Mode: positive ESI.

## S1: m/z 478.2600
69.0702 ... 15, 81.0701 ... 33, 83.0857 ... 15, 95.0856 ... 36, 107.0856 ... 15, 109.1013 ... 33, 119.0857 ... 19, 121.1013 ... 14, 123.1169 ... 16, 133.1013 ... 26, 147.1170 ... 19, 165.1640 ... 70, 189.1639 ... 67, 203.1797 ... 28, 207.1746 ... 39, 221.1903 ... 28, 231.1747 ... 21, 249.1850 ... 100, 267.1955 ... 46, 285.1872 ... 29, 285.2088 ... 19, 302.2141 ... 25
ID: Candidate ion formulas, none certain: C26H40NO5S+ 0.28. Low-mass fragments fit 165.1640 C12H21+, 147.1170 C11H15+, 133.1013 C10H13+, 123.1169 C9H15+, 121.1013 C9H13+, 119.0857 C9H11+, 109.1013 C8H13+, 107.0856 C8H11+, 95.0856 C7H11+, 83.0857 C6H11+, 81.0701 C6H9+, 69.0702 C5H9+. RT 253 s.

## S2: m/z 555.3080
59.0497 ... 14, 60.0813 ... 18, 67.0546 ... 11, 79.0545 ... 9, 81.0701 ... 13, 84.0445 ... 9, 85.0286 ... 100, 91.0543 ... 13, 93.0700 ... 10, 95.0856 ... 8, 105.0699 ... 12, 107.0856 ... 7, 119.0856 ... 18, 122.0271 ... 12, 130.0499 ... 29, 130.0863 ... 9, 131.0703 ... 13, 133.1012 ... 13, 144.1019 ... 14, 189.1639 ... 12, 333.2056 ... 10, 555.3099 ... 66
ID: Candidate ion formulas, none certain: C31H43N2O7+ 0.13. Low-mass fragments fit 133.1012 C10H13+, 130.0499 C5H8NO3+, 119.0856 C9H11+, 107.0856 C8H11+, 105.0699 C8H9+, 95.0856 C7H11+, 93.0700 C7H9+, 91.0543 C7H7+, 85.0286 C4H5O2+, 84.0445 C4H6NO+, 81.0701 C6H9+, 79.0545 C6H7+, 67.0546 C5H7+, 60.0813 C3H10N+, 59.0497 C3H7O+. Often a marker: 85.0286 (the acylcarnitine marker); isomers are possible. RT 254 s.

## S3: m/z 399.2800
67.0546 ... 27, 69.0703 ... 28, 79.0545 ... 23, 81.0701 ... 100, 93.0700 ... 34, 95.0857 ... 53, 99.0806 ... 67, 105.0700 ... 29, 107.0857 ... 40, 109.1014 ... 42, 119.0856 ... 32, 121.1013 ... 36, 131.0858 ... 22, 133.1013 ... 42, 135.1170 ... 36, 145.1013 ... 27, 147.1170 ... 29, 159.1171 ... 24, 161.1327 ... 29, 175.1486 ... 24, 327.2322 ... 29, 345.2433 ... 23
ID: Low-mass fragments fit 161.1327 C12H17+, 159.1171 C12H15+, 147.1170 C11H15+, 145.1013 C11H13+, 135.1170 C10H15+, 133.1013 C10H13+, 131.0858 C10H11+, 121.1013 C9H13+, 119.0856 C9H11+, 109.1014 C8H13+, 107.0857 C8H11+, 105.0700 C8H9+, 95.0857 C7H11+, 93.0700 C7H9+, 81.0701 C6H9+, 79.0545 C6H7+, 69.0703 C5H9+, 67.0546 C5H7+. RT 255 s.

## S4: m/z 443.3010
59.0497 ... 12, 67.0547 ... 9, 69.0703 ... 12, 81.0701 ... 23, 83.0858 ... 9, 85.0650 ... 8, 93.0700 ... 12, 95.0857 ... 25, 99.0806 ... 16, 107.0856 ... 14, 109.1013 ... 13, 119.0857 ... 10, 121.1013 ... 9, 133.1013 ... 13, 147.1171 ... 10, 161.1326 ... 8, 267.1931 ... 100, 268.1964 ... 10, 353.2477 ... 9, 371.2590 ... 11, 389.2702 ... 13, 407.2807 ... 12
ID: Best ion formula, uncertain: C24H43O7+. This scan alone may not settle the call. RT 256 s.
Peak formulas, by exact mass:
- 407.2807 C24H39O5+ loss of 2 H2O
- 389.2702 C24H37O4+ loss of 3 H2O
- 371.2590 C24H35O3+ loss of H8O4
- 353.2477 C24H33O2+ loss of H10O5
- 161.1326 C12H17+
- 147.1171 C11H15+
- 133.1013 C10H13+
- 121.1013 C9H13+
- 119.0857 C9H11+
- 109.1013 C8H13+
- 107.0856 C8H11+
- 99.0806 C6H11O+
- 95.0857 C7H11+
- 93.0700 C7H9+
- 85.0650 C5H9O+
- 83.0858 C6H11+
- 81.0701 C6H9+
- 69.0703 C5H9+
- 67.0547 C5H7+
- 59.0497 C3H7O+

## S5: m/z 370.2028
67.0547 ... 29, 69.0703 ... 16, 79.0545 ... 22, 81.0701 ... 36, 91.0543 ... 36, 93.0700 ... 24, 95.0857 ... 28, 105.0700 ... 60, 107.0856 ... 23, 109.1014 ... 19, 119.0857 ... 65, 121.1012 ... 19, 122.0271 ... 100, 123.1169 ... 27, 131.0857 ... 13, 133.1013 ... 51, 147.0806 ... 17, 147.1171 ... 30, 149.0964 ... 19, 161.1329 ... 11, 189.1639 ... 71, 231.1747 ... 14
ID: C19H32NO4S+; most likely C19H31NO4S as [M+H]+. No structure assigned. This scan alone may not settle the call. RT 257 s.
Candidates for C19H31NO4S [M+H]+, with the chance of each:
- CCCCCCCC=CC=CC=CC(CC(=O)O)SCC(N)C(=O)O (in silico), p=0.12
- something else, p=0.88
Peak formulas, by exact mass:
- 231.1747 C16H23O+ loss of C3H9NO3S
- 189.1639 C14H21+ loss of C5H11NO4S
- 161.1329 C12H17+
- 149.0964 C10H13O+
- 147.1171 C11H15+
- 147.0806 C10H11O+
- 133.1013 C10H13+
- 131.0857 C10H11+
- 123.1169 C9H15+
- 122.0271 C3H8NO2S+
- 121.1012 C9H13+
- 119.0857 C9H11+
- 109.1014 C8H13+
- 107.0856 C8H11+
- 105.0700 C8H9+
- 95.0857 C7H11+
- 93.0700 C7H9+
- 91.0543 C7H7+
- 81.0701 C6H9+
- 79.0545 C6H7+
- 69.0703 C5H9+
- 67.0547 C5H7+

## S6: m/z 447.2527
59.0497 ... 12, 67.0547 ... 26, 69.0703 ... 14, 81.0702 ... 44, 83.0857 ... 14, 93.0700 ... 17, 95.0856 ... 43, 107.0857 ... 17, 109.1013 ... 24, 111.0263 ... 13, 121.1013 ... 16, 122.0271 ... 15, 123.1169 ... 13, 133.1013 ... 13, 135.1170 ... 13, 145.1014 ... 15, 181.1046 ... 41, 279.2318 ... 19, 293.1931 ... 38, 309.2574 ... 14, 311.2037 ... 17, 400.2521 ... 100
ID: C21H39N2O6S+; most likely C21H38N2O6S as [M+H]+. No structure assigned. RT 257 s.
Candidates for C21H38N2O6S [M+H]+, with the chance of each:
- 10-cys-9-nitro-octadecenoic acid, CCCCCCC=CC(SCC(N)C(=O)O)C(CCCCCCCC(=O)O)[N+](=O)[O-], p=0.15
- 12-cys-9-nitro-octadecenoic acid, CCCCCCC(CC=C(CCCCCCCC(=O)O)[N+](=O)[O-])SCC(N)C(=O)O, p=0.09
- 9-Cys-12-nitro-octadecenoic acid, CCCCCCC(=CCC(CCCCCCCC(=O)O)SCC(N)C(=O)O)[N+](=O)[O-], p=0.07
- 11-cys-12-nitro-octadecenoic acid, CCCCCCC(C(C=CCCCCCCCC(=O)O)SCC(N)C(=O)O)[N+](=O)[O-], p=0.05
- something else, p=0.64
Peak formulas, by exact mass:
- 311.2037 C18H31O2S+ loss of C3H8N2O4
- 293.1931 C18H29OS+ loss of C3H10N2O5
- 279.2318 C18H31O2+ loss of C3H8N2O4S
- 181.1046 C11H17S+
- 145.1014 C11H13+
- 135.1170 C10H15+
- 133.1013 C10H13+
- 123.1169 C9H15+
- 122.0271 C3H8NO2S+
- 121.1013 C9H13+
- 111.0263 C6H7S+
- 109.1013 C8H13+
- 107.0857 C8H11+
- 95.0856 C7H11+
- 93.0700 C7H9+
- 83.0857 C6H11+
- 81.0702 C6H9+
- 69.0703 C5H9+
- 67.0547 C5H7+
- 59.0497 C3H7O+

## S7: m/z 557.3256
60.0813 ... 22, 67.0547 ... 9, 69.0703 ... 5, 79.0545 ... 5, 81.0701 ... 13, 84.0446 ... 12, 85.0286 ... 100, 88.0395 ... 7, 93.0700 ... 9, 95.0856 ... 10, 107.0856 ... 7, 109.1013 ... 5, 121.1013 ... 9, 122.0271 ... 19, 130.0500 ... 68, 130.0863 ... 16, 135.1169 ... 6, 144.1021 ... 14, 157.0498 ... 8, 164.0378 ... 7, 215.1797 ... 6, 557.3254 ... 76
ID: Candidate ion formulas, none certain: C28H49N2O7S+ 0.11. Low-mass fragments fit 135.1169 C10H15+, 130.0500 C5H8NO3+, 121.1013 C9H13+, 109.1013 C8H13+, 107.0856 C8H11+, 95.0856 C7H11+, 93.0700 C7H9+, 88.0395 C3H6NO2+, 85.0286 C4H5O2+, 84.0446 C4H6NO+, 81.0701 C6H9+, 79.0545 C6H7+, 67.0547 C5H7+, 60.0813 C3H10N+. Often a marker: 85.0286 (the acylcarnitine marker); isomers are possible. RT 257 s.

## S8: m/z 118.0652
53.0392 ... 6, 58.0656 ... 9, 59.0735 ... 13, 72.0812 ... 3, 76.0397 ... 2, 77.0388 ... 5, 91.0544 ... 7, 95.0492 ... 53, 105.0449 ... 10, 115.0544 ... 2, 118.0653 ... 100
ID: Ion formula C8H8N+; adduct and structure open. RT 258 s.

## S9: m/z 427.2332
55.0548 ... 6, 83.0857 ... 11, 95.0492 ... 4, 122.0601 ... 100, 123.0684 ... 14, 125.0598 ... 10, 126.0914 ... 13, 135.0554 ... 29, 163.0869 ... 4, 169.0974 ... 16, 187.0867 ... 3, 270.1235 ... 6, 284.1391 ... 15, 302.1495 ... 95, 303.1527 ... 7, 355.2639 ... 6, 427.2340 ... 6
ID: C23H31N4O4+; most likely C23H30N4O4 as [M+H]+. No structure assigned. RT 258 s.
Peak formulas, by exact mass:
- 427.2340 C23H31N4O4+ (precursor)
- 302.1495 C16H20N3O3+ loss of C7H11NO
- 284.1391 C16H18N3O2+ loss of C7H13NO2
- 270.1235 C15H16N3O2+ loss of C8H15NO2
- 169.0974 C8H13N2O2+
- 135.0554 C7H7N2O+
- 126.0914 C7H12NO+
- 125.0598 C7H9O2+
- 123.0684 C7H9NO+•
- 122.0601 C7H8NO+
- 83.0857 C6H11+
- 55.0548 C4H7+

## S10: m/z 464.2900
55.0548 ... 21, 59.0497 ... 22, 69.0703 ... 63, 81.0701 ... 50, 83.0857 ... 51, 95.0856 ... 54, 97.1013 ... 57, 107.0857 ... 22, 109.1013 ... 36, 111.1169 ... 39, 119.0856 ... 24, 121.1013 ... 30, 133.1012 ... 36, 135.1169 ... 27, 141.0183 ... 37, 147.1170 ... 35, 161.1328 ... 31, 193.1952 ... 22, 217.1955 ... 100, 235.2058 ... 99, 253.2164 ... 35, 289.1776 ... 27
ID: Candidate ion formulas, none certain: C28H38N3O3+ 0.24. Low-mass fragments fit 161.1328 C12H17+, 147.1170 C11H15+, 135.1169 C10H15+, 133.1012 C10H13+, 121.1013 C9H13+, 119.0856 C9H11+, 111.1169 C8H15+, 109.1013 C8H13+, 107.0857 C8H11+, 97.1013 C7H13+, 95.0856 C7H11+, 83.0857 C6H11+, 81.0701 C6H9+, 69.0703 C5H9+, 59.0497 C3H7O+, 55.0548 C4H7+. RT 258 s.

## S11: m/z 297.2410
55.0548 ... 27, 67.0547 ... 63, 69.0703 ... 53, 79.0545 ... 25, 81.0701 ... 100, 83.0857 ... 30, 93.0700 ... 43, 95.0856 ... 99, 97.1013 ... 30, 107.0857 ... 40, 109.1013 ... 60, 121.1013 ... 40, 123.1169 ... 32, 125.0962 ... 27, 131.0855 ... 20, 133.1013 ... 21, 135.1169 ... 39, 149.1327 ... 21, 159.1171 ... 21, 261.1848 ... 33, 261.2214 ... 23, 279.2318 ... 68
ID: Best ion formula, uncertain: C18H33O3+. This scan alone may not settle the call. RT 259 s.
Peak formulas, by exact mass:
- 279.2318 C18H31O2+ loss of H2O
- 261.2214 C18H29O+ loss of 2 H2O
- 159.1171 C12H15+ loss of C6H18O3
- 149.1327 C11H17+ loss of C7H16O3
- 135.1169 C10H15+ loss of C8H18O3
- 133.1013 C10H13+ loss of C8H20O3
- 131.0855 C10H11+ loss of C8H22O3
- 125.0962 C8H13O+ loss of C10H20O2
- 123.1169 C9H15+ loss of C9H18O3
- 121.1013 C9H13+ loss of C9H20O3
- 109.1013 C8H13+ loss of C10H20O3
- 107.0857 C8H11+ loss of C10H22O3
- 97.1013 C7H13+
- 95.0856 C7H11+
- 93.0700 C7H9+
- 83.0857 C6H11+
- 81.0701 C6H9+
- 79.0545 C6H7+
- 69.0703 C5H9+
- 67.0547 C5H7+
- 55.0548 C4H7+

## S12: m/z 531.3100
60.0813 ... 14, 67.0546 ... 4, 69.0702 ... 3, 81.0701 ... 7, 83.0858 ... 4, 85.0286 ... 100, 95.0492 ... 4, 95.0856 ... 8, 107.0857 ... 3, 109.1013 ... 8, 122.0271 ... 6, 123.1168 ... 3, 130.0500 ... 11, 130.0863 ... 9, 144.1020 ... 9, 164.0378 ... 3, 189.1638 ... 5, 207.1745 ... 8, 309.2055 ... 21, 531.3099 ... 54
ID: Candidate ion formulas, none certain: C26H47N2O7S+ 0.43. Low-mass fragments fit 130.0500 C5H8NO3+, 109.1013 C8H13+, 95.0856 C7H11+, 85.0286 C4H5O2+, 81.0701 C6H9+, 60.0813 C3H10N+. Often a marker: 85.0286 (the acylcarnitine marker); isomers are possible. RT 259 s.

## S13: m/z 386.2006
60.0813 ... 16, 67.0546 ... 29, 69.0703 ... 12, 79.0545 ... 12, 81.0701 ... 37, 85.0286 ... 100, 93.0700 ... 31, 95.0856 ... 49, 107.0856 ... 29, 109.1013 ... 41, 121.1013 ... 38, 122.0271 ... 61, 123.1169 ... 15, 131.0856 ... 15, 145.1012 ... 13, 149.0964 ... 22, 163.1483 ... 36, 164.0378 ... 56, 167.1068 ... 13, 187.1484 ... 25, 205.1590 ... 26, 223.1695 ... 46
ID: Best ion formula, uncertain: C19H32NO5S+. RT 259 s.
Peak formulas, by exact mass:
- 223.1695 C14H23O2+ loss of C5H9NO3S
- 205.1590 C14H21O+ loss of C5H11NO4S
- 187.1484 C14H19+ loss of C5H13NO5S
- 167.1068 C10H15O2+
- 164.0378 C5H10NO3S+
- 163.1483 C12H19+
- 149.0964 C10H13O+
- 145.1012 C11H13+
- 131.0856 C10H11+
- 123.1169 C9H15+
- 122.0271 C3H8NO2S+
- 121.1013 C9H13+
- 109.1013 C8H13+
- 107.0856 C8H11+
- 95.0856 C7H11+
- 93.0700 C7H9+
- 85.0286 C4H5O2+
- 81.0701 C6H9+
- 79.0545 C6H7+
- 69.0703 C5H9+
- 67.0546 C5H7+
- 60.0813 C3H10N+

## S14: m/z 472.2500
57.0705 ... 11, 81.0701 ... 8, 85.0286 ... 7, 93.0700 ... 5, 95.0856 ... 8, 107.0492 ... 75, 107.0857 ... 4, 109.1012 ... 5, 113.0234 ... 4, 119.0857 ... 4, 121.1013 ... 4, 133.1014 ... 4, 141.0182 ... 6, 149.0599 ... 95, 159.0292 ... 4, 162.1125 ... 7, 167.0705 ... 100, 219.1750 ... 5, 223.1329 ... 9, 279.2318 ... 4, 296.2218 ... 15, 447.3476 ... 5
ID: Candidate ion formulas, none certain: C30H34NO4+ 0.25. Low-mass fragments fit 109.1012 C8H13+, 95.0856 C7H11+, 85.0286 C4H5O2+, 81.0701 C6H9+, 57.0705 C4H9+. RT 260 s.

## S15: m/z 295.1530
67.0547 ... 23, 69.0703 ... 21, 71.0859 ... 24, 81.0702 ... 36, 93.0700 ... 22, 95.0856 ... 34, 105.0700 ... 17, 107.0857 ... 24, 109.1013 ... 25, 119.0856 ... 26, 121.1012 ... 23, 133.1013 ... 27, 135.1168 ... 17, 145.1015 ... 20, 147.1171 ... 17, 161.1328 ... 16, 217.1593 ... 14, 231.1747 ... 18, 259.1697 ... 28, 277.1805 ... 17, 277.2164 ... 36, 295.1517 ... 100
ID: Best ion formula, uncertain: C14H24NaO5+. RT 260 s.
Peak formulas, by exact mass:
- 295.1517 C14H24NaO5+ (precursor)
- 161.1328 C12H17+ loss of C2H7NaO5
- 147.1171 C11H15+ loss of C3H9NaO5
- 145.1015 C11H13+ loss of C3H11NaO5
- 135.1168 C10H15+ loss of C4H9NaO5
- 133.1013 C10H13+ loss of C4H11NaO5
- 121.1012 C9H13+ loss of C5H11NaO5
- 119.0856 C9H11+ loss of C5H13NaO5
- 109.1013 C8H13+ loss of C6H11NaO5
- 107.0857 C8H11+ loss of C6H13NaO5
- 105.0700 C8H9+ loss of C6H15NaO5
- 95.0856 C7H11+
- 93.0700 C7H9+
- 81.0702 C6H9+
- 71.0859 C5H11+
- 69.0703 C5H9+
- 67.0547 C5H7+

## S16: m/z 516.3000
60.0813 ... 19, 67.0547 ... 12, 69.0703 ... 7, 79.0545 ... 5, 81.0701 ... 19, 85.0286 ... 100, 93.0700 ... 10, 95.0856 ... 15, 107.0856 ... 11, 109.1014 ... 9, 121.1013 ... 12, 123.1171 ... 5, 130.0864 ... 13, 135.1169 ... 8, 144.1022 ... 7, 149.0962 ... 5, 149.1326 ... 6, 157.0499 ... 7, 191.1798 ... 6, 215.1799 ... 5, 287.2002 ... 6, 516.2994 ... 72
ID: Candidate ion formulas, none certain: C26H46NO7S+ 0.73. If right, neutral C26H45NO7S, [M+H]+. Assuming C26H46NO7S+: fragments: 287.2002 C19H27O2+, 215.1799 C16H23+, 191.1798 C14H23+, 157.0499 C7H9O4+, 149.1326 C11H17+, 149.0962 C10H13O+, 144.1022 C7H14NO2+, 135.1169 C10H15+, 130.0864 C6H12NO2+, 123.1171 C9H15+, 121.1013 C9H13+, 109.1014 C8H13+, 107.0856 C8H11+, 95.0856 C7H11+, 93.0700 C7H9+, 85.0286 C4H5O2+, 81.0701 C6H9+, 79.0545 C6H7+, 69.0703 C5H9+, 67.0547 C5H7+, 60.0813 C3H10N+. RT 261 s.

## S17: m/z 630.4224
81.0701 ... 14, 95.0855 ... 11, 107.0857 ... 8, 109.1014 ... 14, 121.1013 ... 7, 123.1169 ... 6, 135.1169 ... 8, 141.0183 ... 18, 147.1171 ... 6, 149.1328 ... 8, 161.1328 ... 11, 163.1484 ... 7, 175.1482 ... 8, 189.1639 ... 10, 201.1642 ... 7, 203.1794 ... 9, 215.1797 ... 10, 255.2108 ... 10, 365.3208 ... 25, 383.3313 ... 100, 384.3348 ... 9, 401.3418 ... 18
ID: C33H60NO10+; most likely C33H56O10 as [M+NH4]+. No structure assigned. RT 261 s.

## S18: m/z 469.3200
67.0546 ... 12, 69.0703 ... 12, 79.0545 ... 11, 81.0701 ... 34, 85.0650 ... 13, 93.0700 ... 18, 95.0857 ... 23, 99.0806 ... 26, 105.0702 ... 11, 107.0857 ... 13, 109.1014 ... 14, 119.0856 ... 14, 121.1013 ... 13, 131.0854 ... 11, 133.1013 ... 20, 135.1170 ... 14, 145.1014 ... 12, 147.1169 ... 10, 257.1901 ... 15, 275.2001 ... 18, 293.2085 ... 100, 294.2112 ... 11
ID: Low-mass fragments fit 147.1169 C11H15+, 145.1014 C11H13+, 135.1170 C10H15+, 133.1013 C10H13+, 131.0854 C10H11+, 121.1013 C9H13+, 119.0856 C9H11+, 109.1014 C8H13+, 107.0857 C8H11+, 105.0702 C8H9+, 99.0806 C6H11O+, 95.0857 C7H11+, 93.0700 C7H9+, 85.0650 C5H9O+, 81.0701 C6H9+, 79.0545 C6H7+, 69.0703 C5H9+, 67.0546 C5H7+. RT 263 s.

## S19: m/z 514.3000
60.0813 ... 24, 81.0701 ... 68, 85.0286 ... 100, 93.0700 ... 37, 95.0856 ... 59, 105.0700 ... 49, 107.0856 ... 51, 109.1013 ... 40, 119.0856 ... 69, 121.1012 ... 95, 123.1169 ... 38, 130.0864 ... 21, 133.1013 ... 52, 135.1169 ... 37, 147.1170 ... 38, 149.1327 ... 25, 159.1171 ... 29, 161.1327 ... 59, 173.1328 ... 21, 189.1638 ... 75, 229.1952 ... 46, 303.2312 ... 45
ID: Candidate ion formulas, none certain: C26H44NO9+ 0.67. Assuming C26H44NO9+: main product ions: 303.2312 C20H31O2+, 229.1952 C17H25+, 189.1638 C14H21+, 173.1328 C13H17+, 161.1327 C12H17+, 159.1171 C12H15+, 149.1327 C11H17+, 147.1170 C11H15+, 135.1169 C10H15+, 133.1013 C10H13+, 123.1169 C9H15+, 121.1012 C9H13+, 119.0856 C9H11+, 109.1013 C8H13+, 107.0856 C8H11+, 105.0700 C8H9+, 95.0856 C7H11+, 93.0700 C7H9+, 85.0286 C4H5O2+, 81.0701 C6H9+. RT 263 s.

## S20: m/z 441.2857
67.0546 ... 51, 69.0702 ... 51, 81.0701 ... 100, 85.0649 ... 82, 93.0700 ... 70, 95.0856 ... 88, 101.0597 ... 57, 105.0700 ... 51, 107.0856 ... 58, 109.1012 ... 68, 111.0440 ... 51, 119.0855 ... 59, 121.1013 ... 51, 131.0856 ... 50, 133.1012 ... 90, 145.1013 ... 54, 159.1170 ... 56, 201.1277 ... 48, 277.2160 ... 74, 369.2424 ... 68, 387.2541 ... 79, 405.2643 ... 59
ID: C24H41O7+; most likely C24H40O7 as [M+H]+. No structure assigned. RT 265 s.
Peak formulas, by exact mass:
- 405.2643 C24H37O5+ loss of 2 H2O
- 387.2541 C24H35O4+ loss of 3 H2O
- 369.2424 C24H33O3+ loss of H8O4
- 277.2160 C18H29O2+ loss of C6H12O5
- 201.1277 C14H17O+
- 159.1170 C12H15+
- 145.1013 C11H13+
- 133.1012 C10H13+
- 131.0856 C10H11+
- 121.1013 C9H13+
- 119.0855 C9H11+
- 111.0440 C6H7O2+
- 109.1012 C8H13+
- 107.0856 C8H11+
- 105.0700 C8H9+
- 101.0597 C5H9O2+
- 95.0856 C7H11+
- 93.0700 C7H9+
- 85.0649 C5H9O+
- 81.0701 C6H9+
- 69.0702 C5H9+
- 67.0546 C5H7+

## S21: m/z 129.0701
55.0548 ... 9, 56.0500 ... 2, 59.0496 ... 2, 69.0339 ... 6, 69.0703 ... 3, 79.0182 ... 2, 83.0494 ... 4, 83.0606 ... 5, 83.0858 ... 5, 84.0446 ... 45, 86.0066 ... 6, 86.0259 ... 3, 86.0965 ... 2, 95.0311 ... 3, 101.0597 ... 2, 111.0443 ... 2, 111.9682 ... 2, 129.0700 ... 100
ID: Best ion formula, uncertain: C10H9+. RT 266 s.

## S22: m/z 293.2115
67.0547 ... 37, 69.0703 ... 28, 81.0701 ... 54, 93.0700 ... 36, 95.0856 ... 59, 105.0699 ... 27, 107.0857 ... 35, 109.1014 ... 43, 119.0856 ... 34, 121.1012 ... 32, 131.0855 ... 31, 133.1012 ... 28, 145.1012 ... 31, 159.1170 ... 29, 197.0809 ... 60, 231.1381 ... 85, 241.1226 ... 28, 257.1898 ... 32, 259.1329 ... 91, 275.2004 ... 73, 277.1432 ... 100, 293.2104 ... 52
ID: Ion formula C18H29O3+; adduct and structure open. RT 267 s.
Peak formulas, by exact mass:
- 293.2104 C18H29O3+ (precursor)
- 275.2004 C18H27O2+ loss of H2O
- 257.1898 C18H25O+ loss of 2 H2O
- 231.1381 C15H19O2+ loss of C3H10O
- 159.1170 C12H15+ loss of C6H14O3
- 145.1012 C11H13+ loss of C7H16O3
- 133.1012 C10H13+ loss of C8H16O3
- 131.0855 C10H11+ loss of C8H18O3
- 121.1012 C9H13+ loss of C9H16O3
- 119.0856 C9H11+ loss of C9H18O3
- 109.1014 C8H13+ loss of C10H16O3
- 107.0857 C8H11+ loss of C10H18O3
- 105.0699 C8H9+ loss of C10H20O3
- 95.0856 C7H11+ loss of C11H18O3
- 93.0700 C7H9+
- 81.0701 C6H9+
- 69.0703 C5H9+
- 67.0547 C5H7+

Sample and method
Species: Homo sapiens
Mass spectrometer: Q Exactive
Study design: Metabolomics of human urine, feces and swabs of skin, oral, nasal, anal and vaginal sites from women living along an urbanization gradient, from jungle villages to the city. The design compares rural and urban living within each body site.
This injection: material: urine; clinical group: healthy; extract: methanol; method: C18 positive ESI, Q Exactive
Project: Amerindians UrbanizationGradient
Keywords: feces, urine, skin, urban
MassIVE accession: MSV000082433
